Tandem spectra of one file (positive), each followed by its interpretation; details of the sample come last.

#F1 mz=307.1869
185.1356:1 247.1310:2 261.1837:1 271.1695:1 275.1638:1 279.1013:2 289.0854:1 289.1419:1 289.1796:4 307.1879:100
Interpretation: Best ion formula, uncertain: C16H28NaO4+. This scan alone may not settle the call. RT = 6.8 min

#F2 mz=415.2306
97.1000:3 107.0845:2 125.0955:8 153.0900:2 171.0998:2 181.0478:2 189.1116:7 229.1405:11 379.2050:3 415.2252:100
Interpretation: Low-mass fragments fit 125.0955 C8H13O+. No confident formula. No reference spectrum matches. RT = 6.8 min

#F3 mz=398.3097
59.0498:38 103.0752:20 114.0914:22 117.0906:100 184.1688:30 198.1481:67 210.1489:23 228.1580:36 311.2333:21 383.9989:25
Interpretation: Ion formula C19H44NO7+; adduct and structure open. Class: Organooxygen compounds. This scan alone may not settle the call. RT = 6.9 min.
Assigned peaks: 59.0498 C3H7O+; 103.0752 C5H11O2+; 117.0906 C6H13O2+; 184.1688 C11H22NO+; 198.1481 C11H20NO2+; 210.1489 C12H20NO2+

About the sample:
Source given for the study: environmental samples
Instrument: LTQ Orbitrap Elite
Material: sea spray aerosol on filter
Dataset: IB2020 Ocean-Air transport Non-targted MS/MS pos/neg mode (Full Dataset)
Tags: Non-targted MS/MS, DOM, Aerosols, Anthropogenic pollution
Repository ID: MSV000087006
